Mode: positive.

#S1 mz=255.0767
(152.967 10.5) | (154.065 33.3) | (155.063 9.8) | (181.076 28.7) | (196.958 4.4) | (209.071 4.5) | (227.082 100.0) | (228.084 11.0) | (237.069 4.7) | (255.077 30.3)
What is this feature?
Best ion formula, uncertain: C14H11N2O3+. The call may need more than this one scan. It comes off at 7.3 min.
Peak assignments: 255.077 C14H11N2O3+ precursor; 227.082 C13H11N2O2+ (loss of CO); 209.071 C13H9N2O+ (loss of CH2O2); 181.076 C12H9N2+ (loss of C2H2O3); 154.065 C11H8N+
Candidates for C14H10N2O3 [M+H]+, with the chance of each: 9H-Pyrido(3,4-b)indole-3-carboxylic acid, 1-acetyl-, CC(=O)c1nc(C(=O)O)cc2c1[nH]c1ccccc12, p=0.09; O=C(O)c1cc2c([nH]c3ccccc32)c(C=CO)n1 (in silico), p=0.03; not listed, p=0.88

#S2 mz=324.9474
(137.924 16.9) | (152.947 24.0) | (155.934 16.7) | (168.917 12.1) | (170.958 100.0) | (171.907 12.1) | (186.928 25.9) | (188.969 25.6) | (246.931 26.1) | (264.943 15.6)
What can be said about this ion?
Likely inorganic or metal-containing ion. It comes off at 7.3 min.

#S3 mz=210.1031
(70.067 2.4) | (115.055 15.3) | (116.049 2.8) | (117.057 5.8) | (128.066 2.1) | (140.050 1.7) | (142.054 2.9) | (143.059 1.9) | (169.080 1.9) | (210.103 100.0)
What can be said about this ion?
C13H12N3+; most likely C13H11N3 as [M+H]+. No structure assigned. This scan alone may not settle the call. It comes off at 7.4 min.
Peak assignments: 210.103 C13H12N3+ precursor; 142.054 C9H6N2+•; 140.050 C10H6N+ (loss of C3H6N2); 117.057 C8H7N+•; 115.055 C9H7+ (loss of C4H5N3)
Candidates for C13H11N3 [M+H]+, with the chance of each: Proflavine, Nc1ccc2cc3ccc(N)cc3nc2c1, p=0.29; 1,4,5,10-tetrahydropyrazolo[5,4-a]carbazole, c1ccc2c3c([nH]c2c1)-c1[nH]ncc1CC3, p=0.10; 2-(1H-pyrrol-2-yl)-5-(2H-pyrrol-2-ylidenemethyl)-1H-pyrrole, C1=CC(=Cc2ccc(-c3ccc[nH]3)[nH]2)N=C1, p=0.07; not listed, p=0.54

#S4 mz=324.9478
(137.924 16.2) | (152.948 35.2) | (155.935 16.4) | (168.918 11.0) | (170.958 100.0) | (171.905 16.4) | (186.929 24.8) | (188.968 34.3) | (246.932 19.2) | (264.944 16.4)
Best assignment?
Likely inorganic or metal-containing ion. It comes off at 7.4 min.

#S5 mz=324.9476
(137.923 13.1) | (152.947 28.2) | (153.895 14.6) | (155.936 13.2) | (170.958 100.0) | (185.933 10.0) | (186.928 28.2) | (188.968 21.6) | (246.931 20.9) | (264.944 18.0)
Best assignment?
Likely inorganic or metal-containing ion. It comes off at 7.4 min.

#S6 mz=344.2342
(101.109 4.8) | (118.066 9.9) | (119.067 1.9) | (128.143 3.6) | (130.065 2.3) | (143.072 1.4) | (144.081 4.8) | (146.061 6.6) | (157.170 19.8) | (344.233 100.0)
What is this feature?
Tentative formulas, best first: C20H30N3O2+ (score 0.21, explains 59%). Fragments with one fitting formula: 157.170 C9H21N2+, 128.143 C8H18N+, 118.066 C8H8N+. It comes off at 7.4 min.

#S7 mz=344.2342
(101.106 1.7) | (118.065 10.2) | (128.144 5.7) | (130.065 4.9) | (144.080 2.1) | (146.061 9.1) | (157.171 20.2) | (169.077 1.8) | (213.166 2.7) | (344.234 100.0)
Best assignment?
Tentative formulas, best first: C20H30N3O2+ (score 0.26, explains 70%). Fragments with one fitting formula: 157.171 C9H21N2+, 128.144 C8H18N+, 118.065 C8H8N+. It comes off at 7.4 min.

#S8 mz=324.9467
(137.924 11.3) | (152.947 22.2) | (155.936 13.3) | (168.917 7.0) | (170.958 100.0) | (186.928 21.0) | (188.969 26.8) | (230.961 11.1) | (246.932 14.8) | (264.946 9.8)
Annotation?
Likely inorganic or metal-containing ion. It comes off at 7.4 min.

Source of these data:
MS platform: ESI-qQTOF Impact II
Study design: Streptomyces sp. BRA-346 produces epoxyketone peptide proteasome inhibitors at low yield. The epn/tmc gene cluster was cloned into the host Streptomyces coelicolor M1146, and extracts of the wild type, the recombinant and the host were compared by LC-MS/MS molecular networking.
This injection: method: positive mode LC-MS/MS; medium: A1 medium; extract: ethyl acetate crude extract; run type: medium control
Dataset: Streptomyces sp. BRA-346 HeterologousExpression
Accession: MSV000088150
